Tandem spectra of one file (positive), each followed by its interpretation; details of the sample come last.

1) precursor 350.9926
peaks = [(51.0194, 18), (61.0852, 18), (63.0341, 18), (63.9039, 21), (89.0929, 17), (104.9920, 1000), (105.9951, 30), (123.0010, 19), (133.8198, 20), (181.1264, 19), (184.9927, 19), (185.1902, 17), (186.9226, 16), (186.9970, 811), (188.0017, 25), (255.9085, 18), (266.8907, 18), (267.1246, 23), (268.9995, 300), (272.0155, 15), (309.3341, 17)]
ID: Candidate ion formulas, none certain: C10H11N2O8S2+ 0.09. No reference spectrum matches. Eluted at 641 s.

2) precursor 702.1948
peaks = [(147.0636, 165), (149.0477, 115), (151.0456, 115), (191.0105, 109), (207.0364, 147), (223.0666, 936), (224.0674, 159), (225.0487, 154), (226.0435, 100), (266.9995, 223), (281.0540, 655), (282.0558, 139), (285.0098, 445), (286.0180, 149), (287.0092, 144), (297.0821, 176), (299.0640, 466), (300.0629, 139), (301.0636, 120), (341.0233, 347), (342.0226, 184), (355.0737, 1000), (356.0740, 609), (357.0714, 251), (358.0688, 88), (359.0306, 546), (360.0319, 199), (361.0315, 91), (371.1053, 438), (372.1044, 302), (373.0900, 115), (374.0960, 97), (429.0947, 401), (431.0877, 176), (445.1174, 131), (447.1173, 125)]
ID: Candidate ion formulas, none certain: C40H32NO11+ 0.12. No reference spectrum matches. Eluted at 614 s.

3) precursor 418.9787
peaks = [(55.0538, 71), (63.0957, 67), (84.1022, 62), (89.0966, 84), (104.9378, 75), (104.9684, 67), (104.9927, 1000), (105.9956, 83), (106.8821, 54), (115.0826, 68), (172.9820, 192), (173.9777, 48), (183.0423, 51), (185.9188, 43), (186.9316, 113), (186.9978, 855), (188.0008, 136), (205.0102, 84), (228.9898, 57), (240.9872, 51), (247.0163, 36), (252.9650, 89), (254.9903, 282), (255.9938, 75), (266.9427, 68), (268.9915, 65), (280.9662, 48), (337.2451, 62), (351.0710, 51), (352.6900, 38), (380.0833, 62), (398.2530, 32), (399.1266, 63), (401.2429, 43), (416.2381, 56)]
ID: Low-mass fragments fit 89.0966 C5H13O+, 55.0538 C4H7+. Formula: undetermined. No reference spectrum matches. Eluted at 641 s.

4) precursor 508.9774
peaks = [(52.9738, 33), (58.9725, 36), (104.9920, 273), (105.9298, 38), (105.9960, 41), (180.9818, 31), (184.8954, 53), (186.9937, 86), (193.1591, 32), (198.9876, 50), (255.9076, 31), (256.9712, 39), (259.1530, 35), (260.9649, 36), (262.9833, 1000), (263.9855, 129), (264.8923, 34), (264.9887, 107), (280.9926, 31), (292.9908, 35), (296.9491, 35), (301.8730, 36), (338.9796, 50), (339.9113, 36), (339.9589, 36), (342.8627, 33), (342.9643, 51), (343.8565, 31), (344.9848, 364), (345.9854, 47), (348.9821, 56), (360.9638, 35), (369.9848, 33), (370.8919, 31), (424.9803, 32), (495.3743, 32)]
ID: Likely inorganic or metal-containing ion. Estimated probability 0.80. Eluted at 643 s.

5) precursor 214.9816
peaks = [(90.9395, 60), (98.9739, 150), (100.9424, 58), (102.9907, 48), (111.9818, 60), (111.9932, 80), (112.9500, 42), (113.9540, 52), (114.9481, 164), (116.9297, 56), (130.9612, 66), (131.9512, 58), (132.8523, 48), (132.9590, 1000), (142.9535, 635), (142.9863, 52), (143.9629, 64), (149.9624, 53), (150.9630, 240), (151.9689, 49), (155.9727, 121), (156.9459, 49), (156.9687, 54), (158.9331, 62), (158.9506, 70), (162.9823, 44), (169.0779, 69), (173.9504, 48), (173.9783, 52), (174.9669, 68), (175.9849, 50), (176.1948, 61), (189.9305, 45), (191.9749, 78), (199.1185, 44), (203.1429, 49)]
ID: Likely inorganic or metal-containing ion. A better scan would help confirm this. Estimated probability 0.78. Eluted at 656 s.

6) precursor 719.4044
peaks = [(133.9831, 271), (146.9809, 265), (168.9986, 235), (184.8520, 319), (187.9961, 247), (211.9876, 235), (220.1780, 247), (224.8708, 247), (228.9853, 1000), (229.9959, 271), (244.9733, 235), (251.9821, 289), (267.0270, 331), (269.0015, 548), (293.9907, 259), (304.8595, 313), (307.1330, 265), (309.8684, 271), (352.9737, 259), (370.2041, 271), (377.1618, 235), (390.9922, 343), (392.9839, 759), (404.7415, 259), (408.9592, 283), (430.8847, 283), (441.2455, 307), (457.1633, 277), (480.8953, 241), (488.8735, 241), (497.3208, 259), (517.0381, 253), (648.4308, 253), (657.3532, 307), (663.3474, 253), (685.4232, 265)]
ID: Losses from the precursor: H2S to 685.4232, C4H8 to 663.3474. Formula: undetermined. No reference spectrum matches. Eluted at 549 s.

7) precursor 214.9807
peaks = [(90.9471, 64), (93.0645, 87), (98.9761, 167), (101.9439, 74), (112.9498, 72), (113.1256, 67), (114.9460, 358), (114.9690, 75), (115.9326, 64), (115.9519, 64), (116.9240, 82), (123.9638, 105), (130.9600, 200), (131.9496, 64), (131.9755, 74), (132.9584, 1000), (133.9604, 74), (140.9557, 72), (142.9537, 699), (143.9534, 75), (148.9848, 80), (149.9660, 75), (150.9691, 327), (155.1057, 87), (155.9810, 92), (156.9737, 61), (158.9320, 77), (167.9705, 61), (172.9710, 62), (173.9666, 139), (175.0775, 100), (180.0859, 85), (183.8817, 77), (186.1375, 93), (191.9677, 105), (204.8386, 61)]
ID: Likely inorganic or metal-containing ion. Estimated probability 0.80. Eluted at 658 s.

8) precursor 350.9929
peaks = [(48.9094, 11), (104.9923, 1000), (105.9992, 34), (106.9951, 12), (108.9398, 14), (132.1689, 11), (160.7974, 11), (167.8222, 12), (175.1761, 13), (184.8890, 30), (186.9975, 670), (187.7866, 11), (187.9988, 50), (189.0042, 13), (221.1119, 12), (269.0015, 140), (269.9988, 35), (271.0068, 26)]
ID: Candidate ion formulas, none certain: C9H7N2O13+ 0.20; C10H11N2O8S2+ 0.14. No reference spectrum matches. Eluted at 640 s.

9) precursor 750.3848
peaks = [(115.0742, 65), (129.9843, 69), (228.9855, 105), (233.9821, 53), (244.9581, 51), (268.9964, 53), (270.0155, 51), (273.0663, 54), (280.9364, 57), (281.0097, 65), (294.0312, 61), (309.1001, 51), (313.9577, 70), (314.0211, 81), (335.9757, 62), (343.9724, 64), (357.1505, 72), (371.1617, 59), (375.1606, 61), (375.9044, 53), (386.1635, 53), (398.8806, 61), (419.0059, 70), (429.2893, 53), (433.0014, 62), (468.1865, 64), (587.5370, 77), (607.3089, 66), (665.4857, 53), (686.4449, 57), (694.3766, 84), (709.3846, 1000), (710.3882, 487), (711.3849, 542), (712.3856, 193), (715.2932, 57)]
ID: Candidate ion formulas, none certain: C35H60NO16+ 0.15. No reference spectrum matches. Eluted at 576 s.

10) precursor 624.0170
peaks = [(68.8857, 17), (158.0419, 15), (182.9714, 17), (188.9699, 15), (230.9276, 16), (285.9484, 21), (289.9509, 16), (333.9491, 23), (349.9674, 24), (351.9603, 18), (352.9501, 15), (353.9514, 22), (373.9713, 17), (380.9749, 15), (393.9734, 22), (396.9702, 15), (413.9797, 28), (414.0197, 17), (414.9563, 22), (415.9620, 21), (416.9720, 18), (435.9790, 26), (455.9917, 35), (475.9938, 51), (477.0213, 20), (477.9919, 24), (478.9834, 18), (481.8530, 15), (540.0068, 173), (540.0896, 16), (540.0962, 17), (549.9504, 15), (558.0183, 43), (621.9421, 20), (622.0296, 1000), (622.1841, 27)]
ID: Likely inorganic or metal-containing ion. A better scan would help confirm this. Estimated probability 0.71. Eluted at 398 s.

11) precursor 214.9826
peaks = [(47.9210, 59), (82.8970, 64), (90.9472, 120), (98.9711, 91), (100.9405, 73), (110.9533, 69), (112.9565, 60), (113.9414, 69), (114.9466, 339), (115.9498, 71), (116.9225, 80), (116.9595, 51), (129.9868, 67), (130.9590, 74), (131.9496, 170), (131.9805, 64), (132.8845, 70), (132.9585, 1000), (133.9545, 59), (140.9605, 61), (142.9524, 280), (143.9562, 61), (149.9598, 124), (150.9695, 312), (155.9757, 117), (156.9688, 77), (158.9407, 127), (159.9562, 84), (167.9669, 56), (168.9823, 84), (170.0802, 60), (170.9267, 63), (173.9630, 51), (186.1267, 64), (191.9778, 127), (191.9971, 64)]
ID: Likely inorganic or metal-containing ion. Estimated probability 0.80. Eluted at 656 s.

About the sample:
Acquired on: impact
Study design: Marine sea surface water and sea spray aerosol samples were collected over a period of weeks in a mesocosm-type study (CAICE). Surface water was extracted on C18 or carbon (CARB) solid-phase filters and compared with aerosol samples by LC-MS.
Method: injection 20 uL
Material: sea surface water
Extract: C18 solid-phase filter
Data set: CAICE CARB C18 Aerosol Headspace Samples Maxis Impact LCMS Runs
